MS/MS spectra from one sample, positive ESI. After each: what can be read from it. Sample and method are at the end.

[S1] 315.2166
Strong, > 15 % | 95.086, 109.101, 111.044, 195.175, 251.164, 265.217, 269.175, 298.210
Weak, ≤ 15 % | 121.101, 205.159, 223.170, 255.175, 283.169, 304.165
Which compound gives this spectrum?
Ion C17H31O5+, likely [M+H]+ of C17H30O5; structure open. RT 21.3 min.
Fragment ions: 95.086 C7H11+ | 109.101 C8H13+ | 111.044 C6H7O2+ | 121.101 C9H13+ | 195.175 C13H23O+ | 205.159 C14H21O+ | 223.170 C14H23O2+ (loss of C3H8O3) | 251.164 C15H23O3+ (loss of C2H8O2) | 269.175 C15H25O4+ (loss of C2H6O)

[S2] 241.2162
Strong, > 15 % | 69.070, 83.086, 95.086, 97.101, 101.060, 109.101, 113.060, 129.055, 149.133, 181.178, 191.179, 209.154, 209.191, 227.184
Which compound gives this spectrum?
The ion is C15H29O2+. RT 21.3 min.
Fragment ions: 69.070 C5H9+ | 83.086 C6H11+ | 95.086 C7H11+ | 97.101 C7H13+ | 101.060 C5H9O2+ | 109.101 C8H13+ | 113.060 C6H9O2+ | 191.179 C14H23+ (loss of CH6O2) | 209.191 C14H25O+ (loss of CH4O)

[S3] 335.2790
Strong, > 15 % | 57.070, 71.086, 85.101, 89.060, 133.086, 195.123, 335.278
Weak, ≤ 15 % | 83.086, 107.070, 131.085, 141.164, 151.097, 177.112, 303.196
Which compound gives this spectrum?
Tentatively 2-[2-[2-(2-decoxyethoxy)ethoxy]ethoxy]ethanol, CCCCCCCCCCOCCOCCOCCOCCO or a related isomer (C18H38O5, [M+H]+). Likely class: Organooxygen compounds. RT 21.2 min.
Fragment ions: 57.070 C4H9+ | 71.086 C5H11+ | 83.086 C6H11+ | 85.101 C6H13+ | 107.070 C4H11O3+ | 131.085 C10H11+ | 141.164 C10H21+ | 151.097 C6H15O4+ | 195.123 C8H19O5+ | 335.278 precursor
Structure candidates for C18H38O5 [M+H]+, most likely first: 0.68 2-[2-[2-(2-decoxyethoxy)ethoxy]ethoxy]ethanol, CCCCCCCCCCOCCOCCOCCOCCO | 0.32 something else

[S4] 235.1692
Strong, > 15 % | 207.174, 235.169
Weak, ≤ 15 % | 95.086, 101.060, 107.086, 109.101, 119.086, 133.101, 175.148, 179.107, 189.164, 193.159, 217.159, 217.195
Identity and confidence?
The ion is C15H23O2+. This scan alone may not settle the call. RT 21.4 min.
Fragment ions: 95.086 C7H11+ | 101.060 C5H9O2+ | 107.086 C8H11+ | 109.101 C8H13+ | 119.086 C9H11+ | 133.101 C10H13+ | 175.148 C13H19+ (loss of C2H4O2) | 179.107 C11H15O2+ (loss of C4H8) | 189.164 C14H21+ (loss of CH2O2) | 193.159 C13H21O+ (loss of C2H2O) | 207.174 C14H23O+ (loss of CO) | 217.159 C15H21O+ (loss of H2O) | 235.169 precursor

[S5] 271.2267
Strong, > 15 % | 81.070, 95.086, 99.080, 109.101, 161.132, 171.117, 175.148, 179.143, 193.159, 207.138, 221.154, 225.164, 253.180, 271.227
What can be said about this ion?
The ion is C16H31O3+. This scan alone may not settle the call. RT 21.2 min.
Fragment ions: 81.070 C6H9+ | 95.086 C7H11+ | 99.080 C6H11O+ | 109.101 C8H13+ | 175.148 C13H19+ (loss of C3H12O3) | 193.159 C13H21O+ (loss of C3H10O2) | 271.227 precursor

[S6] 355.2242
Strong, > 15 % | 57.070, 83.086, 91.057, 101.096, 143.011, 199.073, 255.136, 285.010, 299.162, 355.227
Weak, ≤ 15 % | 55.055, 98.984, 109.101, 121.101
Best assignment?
Ion C16H36O6P+, likely [M+H]+ of C16H35O6P; structure open. RT 21.3 min.
Fragment ions: 55.055 C4H7+ | 57.070 C4H9+ | 83.086 C6H11+ | 98.984 H4O4P+ | 101.096 C6H13O+ | 109.101 C8H13+ | 121.101 C9H13+ | 143.011 C2H8O5P+ | 199.073 C6H16O5P+ | 255.136 C10H24O5P+ | 299.162 C12H28O6P+ (loss of C4H8) | 355.227 precursor
Structure candidates for C16H35O6P [M+H]+, most likely first: 0.17 CCCCOCCOP(=O)(OCCCC)OCCOCCCC (in silico) | 0.83 something else

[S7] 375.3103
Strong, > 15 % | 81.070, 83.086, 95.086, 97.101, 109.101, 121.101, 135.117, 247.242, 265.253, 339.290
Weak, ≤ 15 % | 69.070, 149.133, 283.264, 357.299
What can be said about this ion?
Likely the lipid MG 18:0;O (C21H42O5, [M+H]+). RT 21.3 min.
Fragment ions: 69.070 C5H9+ | 81.070 C6H9+ | 83.086 C6H11+ | 95.086 C7H11+ | 97.101 C7H13+ | 109.101 C8H13+ | 121.101 C9H13+ | 135.117 C10H15+ | 149.133 C11H17+ | 247.242 C18H31+ | 265.253 C18H33O+ | 283.264 C18H35O2+ (loss of C3H8O3) | 339.290 C21H39O3+ (loss of 2 H2O) | 357.299 C21H41O4+ (loss of H2O)

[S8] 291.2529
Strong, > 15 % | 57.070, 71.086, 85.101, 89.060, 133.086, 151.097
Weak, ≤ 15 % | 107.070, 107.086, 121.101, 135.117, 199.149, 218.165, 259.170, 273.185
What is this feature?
Tentatively 2-[2-(2-decoxyethoxy)ethoxy]ethanol, CCCCCCCCCCOCCOCCOCCO or a related isomer (C16H34O4, [M+H]+). Likely class: Organooxygen compounds. RT 21.2 min.
Fragment ions: 57.070 C4H9+ | 71.086 C5H11+ | 85.101 C6H13+ | 107.070 C4H11O3+ | 107.086 C8H11+ | 121.101 C9H13+ | 135.117 C10H15+ | 151.097 C6H15O4+
Structure candidates for C16H34O4 [M+H]+, most likely first: 0.68 2-[2-(2-decoxyethoxy)ethoxy]ethanol, CCCCCCCCCCOCCOCCOCCO | 0.32 something else

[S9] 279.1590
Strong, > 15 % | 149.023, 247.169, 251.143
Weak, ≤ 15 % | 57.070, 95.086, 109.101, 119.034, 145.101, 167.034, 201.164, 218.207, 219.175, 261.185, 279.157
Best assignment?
Ion C16H23O4+, likely [M+H]+ of C16H22O4; structure open. Likely class: Benzene and substituted derivatives. RT 21.4 min.
Fragment ions: 57.070 C4H9+ | 109.101 C8H13+ | 119.034 C4H7O4+ | 149.023 C8H5O3+ | 201.164 C15H21+ (loss of CH2O4) | 279.157 precursor
Structure candidates for C16H22O4 [M+H]+, most likely first: 0.30 Dibutyl phthalate, CCCCOC(=O)c1ccccc1C(=O)OCCCC | 0.07 Diisobutyl phthalate, CC(C)COC(=O)c1ccccc1C(=O)OCC(C)C | 0.03 di-sec-butyl phthalate, CCC(C)OC(=O)c1ccccc1C(=O)OC(C)CC | 0.03 bis(2-methylpropyl) benzene-1,4-dicarboxylate, CC(C)COC(=O)c1ccc(C(=O)OCC(C)C)cc1 | 0.57 something else

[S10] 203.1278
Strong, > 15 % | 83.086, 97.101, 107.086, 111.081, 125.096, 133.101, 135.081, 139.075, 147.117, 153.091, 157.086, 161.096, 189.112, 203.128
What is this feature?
Likely Sebacic acid, O=C(O)CCCCCCCCC(=O)O or a close isomer (C10H18O4, [M+H]+). RT 21.2 min.
Fragment ions: 83.086 C6H11+ | 97.101 C7H13+ | 107.086 C8H11+ (loss of C2H8O4) | 111.081 C7H11O+ (loss of C3H8O3) | 125.096 C8H13O+ (loss of C2H6O3) | 135.081 C9H11O+ (loss of CH8O3) | 139.075 C8H11O2+ (loss of C2H8O2) | 153.091 C9H13O2+ (loss of CH6O2) | 157.086 C8H13O3+ (loss of C2H6O) | 189.112 C9H17O4+ (loss of CH2) | 203.128 precursor
Structure candidates for C10H18O4 [M+H]+, most likely first: 0.18 Sebacic acid, O=C(O)CCCCCCCCC(=O)O | 0.05 COC(=O)CCCCCCCC(=O)O | 0.77 something else

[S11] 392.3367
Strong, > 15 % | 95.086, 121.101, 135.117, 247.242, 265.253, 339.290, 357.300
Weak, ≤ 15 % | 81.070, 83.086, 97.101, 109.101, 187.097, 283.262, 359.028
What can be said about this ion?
Likely the lipid MG 18:0;O (C21H42O5, [M+NH4]+). RT 21.4 min.
Fragment ions: 81.070 C6H9+ | 83.086 C6H11+ | 95.086 C7H11+ | 97.101 C7H13+ | 109.101 C8H13+ | 121.101 C9H13+ | 135.117 C10H15+ | 187.097 C9H15O4+ | 247.242 C18H31+ | 265.253 C18H33O+ | 283.262 C18H35O2+ | 339.290 C21H39O3+ (loss of 2 H2O + NH3) | 357.300 C21H41O4+ (loss of H2O + NH3)

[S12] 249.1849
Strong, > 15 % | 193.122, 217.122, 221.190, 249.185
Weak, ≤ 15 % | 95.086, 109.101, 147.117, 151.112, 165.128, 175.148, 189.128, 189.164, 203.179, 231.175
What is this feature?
The ion is C16H25O2+. RT 21.2 min.
Fragment ions: 95.086 C7H11+ | 109.101 C8H13+ | 147.117 C11H15+ | 151.112 C10H15O+ (loss of C6H10O) | 165.128 C11H17O+ (loss of C5H8O) | 175.148 C13H19+ (loss of C3H6O2) | 189.128 C13H17O+ (loss of C3H8O) | 189.164 C14H21+ (loss of C2H4O2) | 193.122 C12H17O2+ (loss of C4H8) | 203.179 C15H23+ (loss of CH2O2) | 221.190 C15H25O+ (loss of CO) | 231.175 C16H23O+ (loss of H2O) | 249.185 precursor

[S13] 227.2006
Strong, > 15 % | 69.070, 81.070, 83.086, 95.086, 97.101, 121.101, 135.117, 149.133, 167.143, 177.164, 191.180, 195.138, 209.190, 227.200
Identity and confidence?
The ion is C14H27O2+. RT 21.2 min.
Fragment ions: 69.070 C5H9+ | 81.070 C6H9+ | 83.086 C6H11+ | 95.086 C7H11+ | 97.101 C7H13+ | 121.101 C9H13+ | 149.133 C11H17+ (loss of C3H10O2) | 167.143 C11H19O+ (loss of C3H8O) | 177.164 C13H21+ (loss of CH6O2) | 191.180 C14H23+ (loss of 2 H2O) | 209.190 C14H25O+ (loss of H2O) | 227.200 precursor

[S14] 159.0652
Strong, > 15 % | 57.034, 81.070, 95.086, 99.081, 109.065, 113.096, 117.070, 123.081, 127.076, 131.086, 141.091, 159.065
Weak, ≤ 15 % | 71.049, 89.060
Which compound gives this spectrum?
Ion C7H11O4+, likely [M+H]+ of C7H10O4; structure open. RT 21.2 min.

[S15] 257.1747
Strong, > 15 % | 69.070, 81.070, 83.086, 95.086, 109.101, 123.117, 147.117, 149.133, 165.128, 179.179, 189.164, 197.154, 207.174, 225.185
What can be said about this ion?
Ion C14H25O4+, likely [M+H]+ of C14H24O4; structure open. RT 21.2 min.
Fragment ions: 69.070 C5H9+ | 81.070 C6H9+ | 83.086 C6H11+ | 95.086 C7H11+ | 109.101 C8H13+ | 123.117 C9H15+ | 147.117 C11H15+ | 149.133 C11H17+ | 165.128 C11H17O+ (loss of C3H8O3) | 179.179 C13H23+ (loss of CH2O4) | 197.154 C12H21O2+ (loss of C2H4O2)

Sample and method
Listed for the study as a whole: Synechococcus, environmental samples
Mass spectrometer: Q Exactive HF
Preparation in this study: Extracts analysed by reversed-phase LC-MS/MS on a Q Exactive HF in positive mode; triplicate injections.
Sample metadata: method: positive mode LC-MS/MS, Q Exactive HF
Dataset: DOM Interlab-LCMS 2021 - Lab24
MassIVE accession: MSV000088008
